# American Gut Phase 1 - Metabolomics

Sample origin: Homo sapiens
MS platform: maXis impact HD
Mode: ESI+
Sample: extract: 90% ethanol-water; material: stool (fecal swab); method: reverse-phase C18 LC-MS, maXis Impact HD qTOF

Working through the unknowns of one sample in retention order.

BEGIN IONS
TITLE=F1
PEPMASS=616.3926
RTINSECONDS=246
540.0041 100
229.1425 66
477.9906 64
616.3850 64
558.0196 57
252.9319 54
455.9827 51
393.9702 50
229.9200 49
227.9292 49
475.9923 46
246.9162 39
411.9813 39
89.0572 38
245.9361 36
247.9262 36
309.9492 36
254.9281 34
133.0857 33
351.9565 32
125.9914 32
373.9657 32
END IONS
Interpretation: Tentative composition C28H58NO13+. This scan alone may not settle the call. Some main peaks are unassigned, so the spectrum may be mixed.

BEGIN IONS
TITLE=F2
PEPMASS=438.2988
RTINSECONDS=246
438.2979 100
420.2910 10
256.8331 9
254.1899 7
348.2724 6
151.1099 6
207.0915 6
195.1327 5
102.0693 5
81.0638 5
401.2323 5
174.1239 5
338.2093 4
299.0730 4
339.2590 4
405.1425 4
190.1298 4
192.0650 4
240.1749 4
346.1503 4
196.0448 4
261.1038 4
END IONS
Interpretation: Tentative composition C28H40NO3+.

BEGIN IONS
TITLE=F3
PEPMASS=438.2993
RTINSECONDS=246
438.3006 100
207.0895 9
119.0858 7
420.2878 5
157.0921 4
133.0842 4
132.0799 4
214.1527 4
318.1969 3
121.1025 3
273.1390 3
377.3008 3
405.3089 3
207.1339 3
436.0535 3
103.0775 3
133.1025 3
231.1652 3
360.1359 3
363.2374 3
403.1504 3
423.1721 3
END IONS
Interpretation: Tentative composition C28H40NO3+.

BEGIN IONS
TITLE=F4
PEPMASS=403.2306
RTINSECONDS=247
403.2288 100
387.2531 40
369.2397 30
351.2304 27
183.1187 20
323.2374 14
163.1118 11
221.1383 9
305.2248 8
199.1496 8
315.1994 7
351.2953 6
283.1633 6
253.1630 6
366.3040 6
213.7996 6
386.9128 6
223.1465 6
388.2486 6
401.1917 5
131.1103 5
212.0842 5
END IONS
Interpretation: Tentative composition C24H35O3S+. This scan alone may not settle the call.

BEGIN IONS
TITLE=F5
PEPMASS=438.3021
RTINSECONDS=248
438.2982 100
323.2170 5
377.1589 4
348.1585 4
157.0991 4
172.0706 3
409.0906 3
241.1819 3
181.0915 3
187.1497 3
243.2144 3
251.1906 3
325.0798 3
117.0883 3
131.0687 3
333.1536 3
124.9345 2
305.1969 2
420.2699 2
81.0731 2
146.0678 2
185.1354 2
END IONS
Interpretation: Tentative composition C28H40NO3+. This scan alone may not settle the call.

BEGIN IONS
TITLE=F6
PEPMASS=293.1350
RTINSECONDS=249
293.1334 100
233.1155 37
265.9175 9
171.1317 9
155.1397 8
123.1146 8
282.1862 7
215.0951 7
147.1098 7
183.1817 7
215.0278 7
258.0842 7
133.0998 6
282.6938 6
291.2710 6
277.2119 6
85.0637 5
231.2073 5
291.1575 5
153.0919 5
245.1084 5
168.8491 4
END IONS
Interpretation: Tentative composition C14H22NaO5+.

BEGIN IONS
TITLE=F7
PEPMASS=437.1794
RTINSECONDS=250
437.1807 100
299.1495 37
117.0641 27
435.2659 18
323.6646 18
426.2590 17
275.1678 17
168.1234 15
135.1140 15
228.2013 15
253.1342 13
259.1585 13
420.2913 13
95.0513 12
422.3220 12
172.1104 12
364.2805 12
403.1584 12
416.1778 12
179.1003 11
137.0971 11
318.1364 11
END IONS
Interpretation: Low-mass fragments fit 172.1104 C12H14N+, 117.0641 C4H9N2O2+.

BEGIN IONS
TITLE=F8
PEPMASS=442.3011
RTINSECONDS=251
143.1059 100 C8H15O2+
425.2700 26 C20H41O9+ (NH3 lost)
440.3163 22
442.3008 19 C20H44NO9+ precursor
439.3049 10
382.1909 7
190.1270 7
144.1086 6
298.2215 5
143.0596 5
211.1087 5
319.2064 5
425.1187 5
140.9993 5
193.0502 5
199.1438 5
250.1593 4
337.0646 4
365.0084 4
381.1830 4
293.1339 4
385.2775 4
END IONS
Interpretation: [M+NH4]+ of C20H40O9; best candidate, uncertain: CCCCCC(=O)OCCOCCOCCOCCOCCOCCOCCO. This scan alone may not settle the call. Estimated probability 0.64.
Structure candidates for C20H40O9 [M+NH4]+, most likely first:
0.64 CCCCCC(=O)OCCOCCOCCOCCOCCOCCOCCO
0.36 something else
